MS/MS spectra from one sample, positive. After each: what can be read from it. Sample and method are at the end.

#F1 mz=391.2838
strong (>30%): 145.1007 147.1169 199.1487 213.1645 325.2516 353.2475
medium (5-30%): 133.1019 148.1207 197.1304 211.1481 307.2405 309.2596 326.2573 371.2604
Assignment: [M+H]+ of C24H38O4; best candidate, uncertain: 12-Ketolithocholic acid, CC(CCC(=O)O)C1CCC2C3CCC4CC(O)CCC4(C)C3CC(=O)C12C. Likely class: Steroids and steroid derivatives. Elutes at 370 s.
Possible structures for C24H38O4 [M+H]+ (probability): 0.51 12-Ketolithocholic acid, CC(CCC(=O)O)C1CCC2C3CCC4CC(O)CCC4(C)C3CC(=O)C12C | 0.04 7beta-Hydroxy-12-oxo-5beta-cholan-24-oic Acid, CC(CCC(=O)O)C1CCC2C3C(O)CC4CCCCC4(C)C3CC(=O)C12C | 0.45 other
Fragment ions: m/z 133.1019 C10H13+ | m/z 145.1007 C11H13+ | m/z 147.1169 C11H15+ | m/z 199.1487 C15H19+ loss of C9H20O4 | m/z 211.1481 C16H19+ loss of C8H20O4 | m/z 213.1645 C16H21+ loss of C8H18O4 | m/z 309.2596 C23H33+ loss of CH6O4 | m/z 325.2516 C23H33O+ loss of CH6O3

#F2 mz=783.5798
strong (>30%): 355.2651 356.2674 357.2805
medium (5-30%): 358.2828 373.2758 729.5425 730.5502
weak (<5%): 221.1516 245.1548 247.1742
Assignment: [M+H]+ of C48H78O8; a weak lead is CC(CCC(=O)O)C1CCC2C3C(O)CC4CC(OC(=O)CCC(C)C5CCC6C7C(O)CC8CC(O)CCC8(C)C7CC(O)C56C)CCC4(C)C3CCC12C or something close to it. Elutes at 523 s.
Possible structures for C48H78O8 [M+H]+ (probability): 0.42 CC(CCC(=O)O)C1CCC2C3C(O)CC4CC(OC(=O)CCC(C)C5CCC6C7C(O)CC8CC(O)CCC8(C)C7CC(O)C56C)CCC4(C)C3CCC12C | 0.12 CC(CCC(=O)OC1CCC2(C)C(C1)CC(O)C1C2CC(O)C2(C)C(C(C)CCC(=O)O)CCC12)C1CCC2C3CCC4CC(O)CCC4(C)C3CC(O)C12C | 0.07 CC(CCC(=O)OC1CCC2(C)C(C1)CC(O)C1C2CC(O)C2(C)C(C(C)CCC(=O)O)CCC12)C1CCC2C3C(O)CC4CC(O)CCC4(C)C3CCC12C | 0.39 other
Fragment ions: m/z 245.1548 C16H21O2+ | m/z 355.2651 C24H35O2+ | m/z 357.2805 C24H37O2+ | m/z 373.2758 C24H37O3+ | m/z 729.5425 C48H73O5+ loss of 3 H2O

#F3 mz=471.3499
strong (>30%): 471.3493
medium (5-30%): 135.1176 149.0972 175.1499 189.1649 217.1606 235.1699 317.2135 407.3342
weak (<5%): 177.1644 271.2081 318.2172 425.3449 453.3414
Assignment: [M+H]+ of C30H46O4, probably enoxolone, CC1(C(=O)O)CCC2(C)CCC3(C)C(=CC(=O)C4C5(C)CCC(O)C(C)(C)C5CCC43C)C2C1. Elutes at 439 s.
Possible structures for C30H46O4 [M+H]+ (probability): 0.86 enoxolone, CC1(C(=O)O)CCC2(C)CCC3(C)C(=CC(=O)C4C5(C)CCC(O)C(C)(C)C5CCC43C)C2C1 | 0.14 other
Fragment ions: m/z 135.1176 C10H15+ | m/z 149.0972 C10H13O+ | m/z 177.1644 C13H21+ | m/z 189.1649 C14H21+ | m/z 235.1699 C15H23O2+ | m/z 317.2135 C20H29O3+ loss of C10H18O | m/z 407.3342 C29H43O+ loss of CH2O2 + H2O | m/z 425.3449 C29H45O2+ loss of CH2O2 | m/z 471.3493 precursor

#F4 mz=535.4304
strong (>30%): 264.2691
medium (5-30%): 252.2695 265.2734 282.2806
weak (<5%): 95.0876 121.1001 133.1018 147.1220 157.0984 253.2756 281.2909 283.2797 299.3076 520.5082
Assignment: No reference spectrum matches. Ranked ion formulas (unconfirmed): C32H59N2O2S+, score 0.70; C28H59N2O7+, score 0.09. If right, neutral C32H58N2O2S, [M+H]+. Under C32H59N2O2S+: main product ions: 282.2806 C18H36NO+, 264.2691 C18H34N+, 252.2695 C17H34N+, 157.0984 C7H13N2O2+. Elutes at 676 s.

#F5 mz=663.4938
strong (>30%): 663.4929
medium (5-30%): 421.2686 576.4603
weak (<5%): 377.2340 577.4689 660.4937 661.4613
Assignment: Best ion formula, uncertain: C36H68N2NaO7+. Elutes at 636 s.
Possible structures for C36H68N2O7 [M+Na]+ (probability): 0.42 CC(C)CCCCCCCCCCCC(=O)OC(CCCCCCCCCCC(C)C)CC(=O)NCC(=O)NC(CO)C(=O)O | 0.05 Topostin D (D640), CCCCCCCCCCCCCC(CC(=O)NCC(=O)NC(CO)C(=O)O)OC(=O)CCCCCCCCCCCC(C)C | 0.53 other
Fragment ions: m/z 421.2686 C21H38N2NaO5+ | m/z 663.4929 precursor

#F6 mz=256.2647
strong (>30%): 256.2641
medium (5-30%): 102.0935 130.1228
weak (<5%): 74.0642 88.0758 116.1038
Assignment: Best ion formula, uncertain: C16H34NO+. Possibly formed in the source. Elutes at 495 s.

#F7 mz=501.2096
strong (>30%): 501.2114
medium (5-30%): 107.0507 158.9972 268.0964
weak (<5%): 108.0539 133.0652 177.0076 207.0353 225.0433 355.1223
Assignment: C25H34NaO9+; most likely C25H34O9 as [M+Na]+. No structure assigned. Elutes at 245 s.

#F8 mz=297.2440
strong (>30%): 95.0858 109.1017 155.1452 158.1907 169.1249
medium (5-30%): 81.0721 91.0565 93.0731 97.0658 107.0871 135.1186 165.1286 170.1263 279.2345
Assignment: Best ion formula, uncertain: C18H33O3+. This scan alone may not settle the call. Some main peaks are unassigned, so the spectrum may be mixed. Elutes at 450 s.

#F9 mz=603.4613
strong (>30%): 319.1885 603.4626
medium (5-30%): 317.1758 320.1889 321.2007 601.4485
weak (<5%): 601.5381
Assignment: Best ion formula, uncertain: C35H64NaO6+. Elutes at 641 s.
Possible structures for C35H64O6 [M+Na]+ (probability): 0.04 Longifolicin, CCCCCCCCCCCCCCC(O)C1CCC(C(O)CCC(O)CCCCCCCC2=CC(C)OC2=O)O1 | 0.04 Murisolin, CCCCCCCCCCCCC(O)C1CCC(C(O)CCCCCCCCCCC(O)CC2=CC(C)OC2=O)O1 | 0.03 Corossoline, CCCCCCCCCCCCC(O)C1CCC(C(O)CCCCC(O)CCCCCCCC2=CC(C)OC2=O)O1 | 0.89 other
Fragment ions: m/z 319.1885 C17H28NaO4+ | m/z 603.4626 precursor

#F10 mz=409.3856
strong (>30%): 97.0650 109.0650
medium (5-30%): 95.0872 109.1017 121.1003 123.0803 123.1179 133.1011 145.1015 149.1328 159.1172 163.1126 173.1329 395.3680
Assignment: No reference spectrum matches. Formula: undetermined. Low-mass fragments fit 173.1329 C13H17+, 163.1126 C11H15O+, 159.1172 C12H15+, 149.1328 C11H17+, 145.1015 C11H13+, 133.1011 C10H13+, 123.1179 C9H15+, 109.1017 C8H13+. Elutes at 674 s.

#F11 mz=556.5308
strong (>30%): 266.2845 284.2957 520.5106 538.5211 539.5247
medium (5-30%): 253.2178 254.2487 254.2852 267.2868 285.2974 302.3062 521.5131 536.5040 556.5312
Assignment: Likely the lipid Cer 34:0;O3 (C34H69NO4, [M+H]+). Elutes at 645 s.
Fragment ions: m/z 253.2178 C16H29O2+ | m/z 254.2487 C16H32NO+ | m/z 254.2852 C17H36N+ | m/z 266.2845 C18H36N+ | m/z 284.2957 C18H38NO+ | m/z 302.3062 C18H40NO2+ | m/z 520.5106 C34H66NO2+ loss of 2 H2O | m/z 538.5211 C34H68NO3+ loss of H2O | m/z 556.5312 precursor

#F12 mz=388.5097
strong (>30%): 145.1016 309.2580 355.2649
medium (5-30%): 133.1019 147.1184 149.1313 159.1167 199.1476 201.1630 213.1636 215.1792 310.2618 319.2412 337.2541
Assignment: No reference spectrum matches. Formula: undetermined. Low-mass fragments fit 159.1167 C12H15+, 145.1016 C11H13+, 133.1019 C10H13+. Elutes at 367 s.

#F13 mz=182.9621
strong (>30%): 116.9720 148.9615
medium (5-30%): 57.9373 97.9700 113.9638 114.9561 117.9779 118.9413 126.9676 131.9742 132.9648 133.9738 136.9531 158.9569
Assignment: Reads as inorganic or metal-containing ion. Elutes at 792 s.

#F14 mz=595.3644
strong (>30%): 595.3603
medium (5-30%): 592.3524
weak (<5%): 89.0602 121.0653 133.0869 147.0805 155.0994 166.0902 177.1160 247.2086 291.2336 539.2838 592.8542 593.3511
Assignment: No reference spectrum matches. Formula: undetermined. Low-mass fragments fit 133.0869 C6H13O3+, 121.0653 C8H9O+, 89.0602 C4H9O2+. Often a marker: 133.0869 (polyethylene glycol unit), 89.0602 (polyethylene glycol unit); isomers are possible. Elutes at 448 s.

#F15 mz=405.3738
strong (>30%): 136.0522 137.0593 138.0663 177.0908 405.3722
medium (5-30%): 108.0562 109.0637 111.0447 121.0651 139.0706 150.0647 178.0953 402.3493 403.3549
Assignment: [M+H]+ of C27H48O2; a weak lead is 5-henicosylbenzene-1,3-diol, CCCCCCCCCCCCCCCCCCCCCc1cc(O)cc(O)c1 or something close to it. Elutes at 632 s.

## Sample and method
Organism or sample type: Homo sapiens
MS platform: maXis
Preparation in this study: Standard methanol extraction of feces; C18 reversed-phase UHPLC; Bruker maXis Impact Q-TOF, positive mode LC-MS/MS.
Study design: Untargeted LC-MS/MS metabolomics of human fecal samples extracted with methanol.
Extract: methanol
Material: feces
Method: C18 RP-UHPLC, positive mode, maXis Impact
Project: DDW fecal samples
Tags: human, fecal
Repository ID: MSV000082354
